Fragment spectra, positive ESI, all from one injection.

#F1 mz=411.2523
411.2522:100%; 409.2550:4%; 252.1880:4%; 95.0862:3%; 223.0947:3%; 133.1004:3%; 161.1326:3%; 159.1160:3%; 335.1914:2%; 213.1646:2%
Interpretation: Tentative composition C24H36NaO4+. This scan alone may not settle the call. Confidence 0.78. Retention time: 5.8 min.
Annotated peaks: 411.2522 = C24H36NaO4+ (precursor) | 252.1880 = C19H24+• | 223.0947 = C10H16NaO4+ | 213.1646 = C16H21+ | 161.1326 = C12H17+ | 159.1160 = C12H15+ | 133.1004 = C10H13+ | 95.0862 = C7H11+

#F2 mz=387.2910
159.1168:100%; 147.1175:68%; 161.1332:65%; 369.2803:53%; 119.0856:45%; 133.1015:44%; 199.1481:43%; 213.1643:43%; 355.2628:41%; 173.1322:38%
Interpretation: Likely COC(=O)CCC(C)C1CCC2C3C(O)C(O)C4CC(O)CCC4(C)C3CCC12C or a close isomer (C25H42O5, [M+H-2H2O]+). Class: Steroids and steroid derivatives. Confidence 0.83. Retention time: 5.6 min.
Ranked candidates: 0.23 COC(=O)CCC(C)C1CCC2C3C(O)C(O)C4CC(O)CCC4(C)C3CCC12C as [M+H-2H2O]+ | 0.08 COC(=O)CCC(C)C1CCC2C3C(O)CC4(O)CC(O)CCC4(C)C3CCC12C as [M+H-2H2O]+ | 0.04 COC(=O)CCC(C)C1CCC2C3CC(=O)C4CC(O)CCC4(C)C3CCC12C as [M+H-H2O]+ | 0.65 something else
Annotated peaks: 369.2803 = C25H37O2+ (H2O lost) | 355.2628 = C24H35O2+ (CH4O lost) | 213.1643 = C16H21+ | 199.1481 = C15H19+ | 173.1322 = C13H17+ | 161.1332 = C12H17+ | 159.1168 = C12H15+ | 147.1175 = C11H15+ | 133.1015 = C10H13+ | 119.0856 = C9H11+

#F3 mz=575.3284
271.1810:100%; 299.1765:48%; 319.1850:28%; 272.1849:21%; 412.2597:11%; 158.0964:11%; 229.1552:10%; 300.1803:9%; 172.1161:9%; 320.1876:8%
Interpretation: Low-mass fragments fit 158.0964 C11H12N+. Retention time: 5.9 min.

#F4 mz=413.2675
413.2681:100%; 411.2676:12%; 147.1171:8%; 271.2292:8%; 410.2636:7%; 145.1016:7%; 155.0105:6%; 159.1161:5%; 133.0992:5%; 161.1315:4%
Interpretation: Tentative composition C24H38NaO4+. This scan alone may not settle the call. Confidence 0.83. Retention time: 5.6 min.
Ranked candidates for C24H38O4 [M+Na]+: 0.09 Apocholic acid, CC(CCC(=O)O)C1CCC2=C3CCC4CC(O)CCC4(C)C3CC(O)C21C | 0.04 3beta,6beta-Dihydroxychol-4-en-24-oic Acid, CC(CCC(=O)O)C1CCC2C3CC(O)C4=CC(O)CCC4(C)C3CCC12C | 0.87 something else
Annotated peaks: 413.2681 = C24H38NaO4+ (precursor) | 159.1161 = C12H15+ | 147.1171 = C11H15+ | 145.1016 = C11H13+

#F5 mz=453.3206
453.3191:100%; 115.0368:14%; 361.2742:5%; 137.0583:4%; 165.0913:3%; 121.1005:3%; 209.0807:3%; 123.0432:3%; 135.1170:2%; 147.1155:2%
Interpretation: Tentative composition C24H46NaO6+. This scan alone may not settle the call. Confidence 0.77. Retention time: 6.8 min.
Ranked candidates for C24H46O6 [M+Na]+: 0.20 Sorbitan stearate, CCCCCCCCCCCCCCCCCC(=O)OCC(O)C1OCC(O)C1O | 0.80 something else
Annotated peaks: 453.3191 = C24H46NaO6+ (precursor) | 165.0913 = C10H13O2+ | 137.0583 = C6H10NaO2+ | 135.1170 = C10H15+ | 123.0432 = C7H7O2+ | 121.1005 = C9H13+ | 115.0368 = C3H8NaO3+

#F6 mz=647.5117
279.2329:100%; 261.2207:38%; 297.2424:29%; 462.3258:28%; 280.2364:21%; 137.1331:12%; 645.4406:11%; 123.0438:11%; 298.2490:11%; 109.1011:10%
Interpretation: Tentative composition C36H71O9+. Confidence 0.54. Retention time: 6.1 min.
Ranked candidates for C36H70O9 [M+H]+: 0.22 O=C(O)CCCCCCCC(O)C(O)CCCCCCCCOC(=O)CCCCCCCC(O)C(O)CCCCCCCCO | 0.78 something else
Annotated peaks: 297.2424 = C18H33O3+ | 279.2329 = C18H31O2+ | 261.2207 = C18H29O+ | 137.1331 = C10H17+ | 123.0438 = C7H7O2+ | 109.1011 = C8H13+

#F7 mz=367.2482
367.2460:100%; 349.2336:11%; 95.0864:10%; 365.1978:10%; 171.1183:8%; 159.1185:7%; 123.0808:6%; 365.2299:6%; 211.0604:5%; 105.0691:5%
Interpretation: Tentative composition C21H35O5+. Retention time: 5.9 min.

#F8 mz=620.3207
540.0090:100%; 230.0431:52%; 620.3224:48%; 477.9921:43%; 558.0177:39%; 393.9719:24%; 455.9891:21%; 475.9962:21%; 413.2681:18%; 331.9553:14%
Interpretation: Tentative composition C34H47NNaO8+. Another ion of the same compound would help confirm this. Some main peaks are unassigned, so the spectrum may be mixed. Retention time: 5.9 min.

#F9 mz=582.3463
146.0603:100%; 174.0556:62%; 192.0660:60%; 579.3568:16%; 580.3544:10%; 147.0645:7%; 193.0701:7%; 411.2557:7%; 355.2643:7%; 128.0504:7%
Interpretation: Low-mass fragments fit 128.0504 C9H6N+. Ranked ion formulas (unconfirmed): C31H52NO7S+, score 0.17. Retention time: 5.8 min.

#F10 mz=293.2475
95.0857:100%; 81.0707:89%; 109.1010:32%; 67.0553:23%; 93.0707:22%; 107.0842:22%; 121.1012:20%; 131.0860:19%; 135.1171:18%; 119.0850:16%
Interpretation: A weak lead: FA 18:3 methyl ester, C19H32O2, [M+H]+. Confidence 0.81. Retention time: 7.4 min.
Annotated peaks: 135.1171 = C10H15+ | 131.0860 = C10H11+ | 121.1012 = C9H13+ | 119.0850 = C9H11+ | 109.1010 = C8H13+ | 95.0857 = C7H11+ | 93.0707 = C7H9+ | 81.0707 = C6H9+ | 67.0553 = C5H7+

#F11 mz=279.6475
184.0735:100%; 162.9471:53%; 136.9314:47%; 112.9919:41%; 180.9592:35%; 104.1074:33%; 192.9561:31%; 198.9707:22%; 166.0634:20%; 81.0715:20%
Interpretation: No confident match or formula. Retention time: 6.4 min.

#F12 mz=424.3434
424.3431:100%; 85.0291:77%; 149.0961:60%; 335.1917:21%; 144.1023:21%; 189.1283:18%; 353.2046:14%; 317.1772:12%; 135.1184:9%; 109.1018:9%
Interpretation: Composition C25H46NO4+; not identified further. Class: Fatty Acyls. This scan alone may not settle the call. Confidence 0.97. Retention time: 6.6 min.
Annotated peaks: 424.3431 = C25H46NO4+ (precursor) | 189.1283 = C13H17O+ | 149.0961 = C10H13O+ | 144.1023 = C7H14NO2+ | 109.1018 = C8H13+ | 85.0291 = C4H5O2+

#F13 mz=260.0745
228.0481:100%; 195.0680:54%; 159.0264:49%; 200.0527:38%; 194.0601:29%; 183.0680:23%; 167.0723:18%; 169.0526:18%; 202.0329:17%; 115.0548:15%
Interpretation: C14H14NO2S+; most likely C14H13NO2S as [M+H]+. No structure assigned. Confidence 0.81. Retention time: 5.8 min.
Ranked candidates for C14H13NO2S [M+H]+: 0.11 COC(=O)C1=CSC(C)c2c1[nH]c1ccccc21 | 0.89 something else
Annotated peaks: 228.0481 = C13H10NOS+ (CH4O lost) | 202.0329 = C11H8NOS+ (C3H6O lost) | 200.0527 = C12H10NS+ (C2H4O2 lost) | 195.0680 = C13H9NO+• | 194.0601 = C13H8NO+ (CH6OS lost) | 183.0680 = C12H9NO+• | 169.0526 = C11H7NO+• | 167.0723 = C12H9N+• | 159.0264 = C10H7S+ | 115.0548 = C9H7+

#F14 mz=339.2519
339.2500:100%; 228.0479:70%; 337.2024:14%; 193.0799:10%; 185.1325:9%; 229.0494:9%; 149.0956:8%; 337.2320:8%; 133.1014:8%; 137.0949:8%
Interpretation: Low-mass fragments fit 133.1014 C10H13+. Retention time: 5.5 min.

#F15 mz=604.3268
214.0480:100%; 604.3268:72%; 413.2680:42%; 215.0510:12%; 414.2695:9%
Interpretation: Tentative composition C34H47NNaO7+. Confidence 0.64. Retention time: 6.2 min.
Ranked candidates for C34H47NO7 [M+Na]+: 0.23 CC(CCC(=O)O)C1CCC2C3C(O)CC4CC(OC(=O)CC5C(=O)Nc6ccccc65)CCC4(C)C3CC(O)C12C (in silico) | 0.77 something else
Annotated peaks: 604.3268 = C34H47NNaO7+ (precursor) | 214.0480 = C10H9NNaO3+

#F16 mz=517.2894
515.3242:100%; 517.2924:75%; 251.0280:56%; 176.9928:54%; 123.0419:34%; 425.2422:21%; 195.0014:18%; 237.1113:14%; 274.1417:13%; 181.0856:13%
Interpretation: Tentative composition C24H47NaO8P+. Class: Glycerophospholipids. This scan alone may not settle the call. Confidence 0.75. Retention time: 7.1 min.
Annotated peaks: 517.2924 = C24H47NaO8P+ (precursor) | 425.2422 = C21H39NaO5P+ (C3H8O3 lost) | 251.0280 = C6H13NaO7P+ | 181.0856 = C10H13O3+ | 176.9928 = C3H7NaO5P+ | 123.0419 = C5H8NaO2+

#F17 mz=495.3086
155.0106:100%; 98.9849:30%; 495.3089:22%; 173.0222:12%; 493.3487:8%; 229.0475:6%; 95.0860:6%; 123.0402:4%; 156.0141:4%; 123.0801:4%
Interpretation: C24H48O8P+; most likely C24H47O8P as [M+H]+. No structure assigned. Class: Glycerophospholipids. Confidence 0.94. Retention time: 7.1 min.
Annotated peaks: 495.3089 = C24H48O8P+ (precursor) | 229.0475 = C6H14O7P+ | 155.0106 = C3H8O5P+ | 98.9849 = H4O4P+ | 95.0860 = C7H11+

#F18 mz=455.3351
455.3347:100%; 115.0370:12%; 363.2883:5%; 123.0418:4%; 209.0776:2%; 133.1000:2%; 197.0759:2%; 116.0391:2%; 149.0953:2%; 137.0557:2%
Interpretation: Tentative composition C24H48NaO6+. Confidence 0.77. Retention time: 7.3 min.
Annotated peaks: 455.3347 = C24H48NaO6+ (precursor) | 149.0953 = C10H13O+ | 123.0418 = C5H8NaO2+ | 115.0370 = C3H8NaO3+

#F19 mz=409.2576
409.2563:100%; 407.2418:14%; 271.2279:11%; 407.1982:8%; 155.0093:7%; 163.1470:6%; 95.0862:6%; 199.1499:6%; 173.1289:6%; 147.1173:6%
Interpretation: Tentative composition C23H37O6+. This scan alone may not settle the call. Retention time: 5.6 min.

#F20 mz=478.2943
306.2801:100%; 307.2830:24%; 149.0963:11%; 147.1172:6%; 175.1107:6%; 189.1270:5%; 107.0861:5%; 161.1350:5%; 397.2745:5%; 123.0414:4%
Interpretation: [M+H]+ of C23H44NO7P; a weak lead is GP-NAE 18:2, CCCCCC=CCC=CCCCCCCCC(=O)NCCOP(=O)(O)OCC(O)CO or something close to it. Class: Glycerophospholipids. Confidence 0.52. Retention time: 6.1 min.
Ranked candidates for C23H44NO7P [M+H]+: 0.52 GP-NAE 18:2, CCCCCC=CCC=CCCCCCCCC(=O)NCCOP(=O)(O)OCC(O)CO | 0.04 CCCCCC=CCC=CCCCCCCCC(=O)C(CN)OP(=O)(O)OCC(O)CO | 0.44 something else
Annotated peaks: 306.2801 = C20H36NO+ | 189.1270 = C13H17O+ | 175.1107 = C12H15O+ | 149.0963 = C10H13O+ | 147.1172 = C11H15+ | 107.0861 = C8H11+

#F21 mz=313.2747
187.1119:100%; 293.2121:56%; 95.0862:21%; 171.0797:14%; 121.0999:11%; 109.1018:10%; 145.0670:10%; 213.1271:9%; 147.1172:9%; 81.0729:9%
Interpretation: Composition C19H37O3+; not identified further. This scan alone may not settle the call. Some main peaks are unassigned, so the spectrum may be mixed. Retention time: 6.3 min.

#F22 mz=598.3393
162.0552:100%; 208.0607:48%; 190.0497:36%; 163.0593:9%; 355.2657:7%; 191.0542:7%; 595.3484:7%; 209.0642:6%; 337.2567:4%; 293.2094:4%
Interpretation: Ranked ion formulas (unconfirmed): C34H48NO8+, score 0.28. Retention time: 5.6 min.

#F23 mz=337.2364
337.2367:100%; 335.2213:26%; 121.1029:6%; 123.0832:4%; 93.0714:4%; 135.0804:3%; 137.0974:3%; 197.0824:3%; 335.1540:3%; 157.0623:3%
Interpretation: Composition C18H34NaO4+; not identified further. Another ion of the same compound would help confirm this. Retention time: 5.7 min.

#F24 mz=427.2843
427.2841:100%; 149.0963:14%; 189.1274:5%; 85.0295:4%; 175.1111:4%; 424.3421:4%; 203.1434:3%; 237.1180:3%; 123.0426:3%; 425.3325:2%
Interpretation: [M+Na]+ of C25H40O4; a weak lead is methyl (3alpha)-3-hydroxy-12-oxocholan-24-oate, COC(=O)CCC(C)C1CCC2C3CCC4CC(O)CCC4(C)C3CC(=O)C12C or something close to it. Another ion of the same compound would help confirm this. Confidence 0.62. Retention time: 6.7 min.
Annotated peaks: 427.2841 = C25H40NaO4+ (precursor) | 203.1434 = C14H19O+ | 189.1274 = C13H17O+ | 175.1111 = C12H15O+ | 149.0963 = C10H13O+ | 123.0426 = C5H8NaO2+ | 85.0295 = C4H5O2+

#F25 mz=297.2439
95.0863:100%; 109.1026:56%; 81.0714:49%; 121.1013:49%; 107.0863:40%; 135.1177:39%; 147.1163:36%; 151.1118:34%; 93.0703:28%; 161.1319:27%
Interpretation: A weak lead: FA 18:2;O, C18H32O3, [M+H]+. Confidence 0.54. Retention time: 5.7 min.
Annotated peaks: 161.1319 = C12H17+ | 151.1118 = C10H15O+ | 147.1163 = C11H15+ | 135.1177 = C10H15+ | 121.1013 = C9H13+ | 107.0863 = C8H11+ | 95.0863 = C7H11+ | 93.0703 = C7H9+

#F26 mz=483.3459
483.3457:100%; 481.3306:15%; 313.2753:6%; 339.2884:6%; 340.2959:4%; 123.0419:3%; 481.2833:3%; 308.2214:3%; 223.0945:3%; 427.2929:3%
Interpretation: No annotation. Retention time: 6.6 min.

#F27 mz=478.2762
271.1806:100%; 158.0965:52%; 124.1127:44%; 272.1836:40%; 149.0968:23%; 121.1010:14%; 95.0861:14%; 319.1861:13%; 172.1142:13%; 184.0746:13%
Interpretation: Low-mass fragments fit 158.0965 C11H12N+, 124.1127 C8H14N+, 121.1010 C9H13+, 95.0861 C7H11+. Retention time: 6.0 min.

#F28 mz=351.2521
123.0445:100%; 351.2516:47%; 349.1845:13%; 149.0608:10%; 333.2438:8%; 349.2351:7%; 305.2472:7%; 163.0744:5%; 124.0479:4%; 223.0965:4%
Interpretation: Tentative composition C21H35O4+. This scan alone may not settle the call. Confidence 0.77. Retention time: 6.5 min.
Annotated peaks: 351.2516 = C21H35O4+ (precursor) | 333.2438 = C21H33O3+ (H2O lost) | 305.2472 = C20H33O2+ (CH2O2 lost) | 223.0965 = C12H15O4+ | 163.0744 = C10H11O2+ | 149.0608 = C9H9O2+ | 123.0445 = C7H7O2+

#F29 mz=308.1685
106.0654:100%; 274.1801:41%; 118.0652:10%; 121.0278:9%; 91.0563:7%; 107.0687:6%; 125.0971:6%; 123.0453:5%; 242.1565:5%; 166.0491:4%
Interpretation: Mass differences fit H2S to 274.1801. Ranked ion formulas (unconfirmed): C17H26NO2S+, score 0.80. Top candidate: [M+H]+ of C17H25NO2S. If C17H26NO2S+: assigned ions: 274.1801 C17H24NO2+, 242.1565 C13H24NOS+, 125.0971 C8H13O+, 123.0453 C7H7O2+, 121.0278 C7H5O2+, 118.0652 C8H8N+, 106.0654 C7H8N+. Retention time: 6.9 min.

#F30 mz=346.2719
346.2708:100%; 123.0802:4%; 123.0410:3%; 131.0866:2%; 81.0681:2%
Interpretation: Tentative composition C20H37NNaO2+. Confidence 0.53. Retention time: 7.2 min.
Ranked candidates for C20H37NO2 [M+Na]+: 0.12 CCCCC1(CCCC)CCC2CC(=O)NC(CO)CC2(C)C1 | 0.88 something else
Annotated peaks: 346.2708 = C20H37NNaO2+ (precursor) | 131.0866 = C10H11+ | 123.0802 = C8H11O+ | 123.0410 = C5H8NaO2+

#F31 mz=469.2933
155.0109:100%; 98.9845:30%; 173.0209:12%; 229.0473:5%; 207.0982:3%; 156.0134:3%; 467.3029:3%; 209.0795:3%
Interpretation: A weak lead: LPG O-16:1, C22H45O8P, [M+H]+. Confidence 0.68. Retention time: 6.9 min.
Annotated peaks: 229.0473 = C6H14O7P+ | 173.0209 = C3H10O6P+ | 155.0109 = C3H8O5P+ | 98.9845 = H4O4P+

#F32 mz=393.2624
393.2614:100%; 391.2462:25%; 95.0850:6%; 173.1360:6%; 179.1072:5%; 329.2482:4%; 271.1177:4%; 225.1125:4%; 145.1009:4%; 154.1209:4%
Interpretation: Tentative composition C21H38NaO5+. This scan alone may not settle the call. Retention time: 6.2 min.

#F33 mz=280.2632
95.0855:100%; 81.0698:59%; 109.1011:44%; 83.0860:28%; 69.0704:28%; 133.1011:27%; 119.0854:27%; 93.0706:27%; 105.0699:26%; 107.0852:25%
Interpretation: A weak lead: FA 18:2 amide, C18H33NO, [M+H]+. Confidence 0.65. Retention time: 7.5 min.
Annotated peaks: 133.1011 = C10H13+ | 119.0854 = C9H11+ | 109.1011 = C8H13+ | 107.0852 = C8H11+ | 105.0699 = C8H9+ | 95.0855 = C7H11+ | 93.0706 = C7H9+ | 83.0860 = C6H11+ | 81.0698 = C6H9+ | 69.0704 = C5H9+

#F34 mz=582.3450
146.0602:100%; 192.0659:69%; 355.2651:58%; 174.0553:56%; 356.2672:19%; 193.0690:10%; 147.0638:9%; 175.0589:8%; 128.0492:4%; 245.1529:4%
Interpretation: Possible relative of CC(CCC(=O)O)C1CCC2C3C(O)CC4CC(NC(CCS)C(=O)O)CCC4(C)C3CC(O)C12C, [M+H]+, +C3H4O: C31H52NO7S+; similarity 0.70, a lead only. Retention time: 6.2 min.

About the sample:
Source: Mus musculus
Acquired on: maXis
Preparation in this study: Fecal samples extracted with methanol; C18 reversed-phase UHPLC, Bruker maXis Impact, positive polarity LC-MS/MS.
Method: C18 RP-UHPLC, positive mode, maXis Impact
Extract: methanol
Material: feces
Title: SEED Mouse Fecal
MassIVE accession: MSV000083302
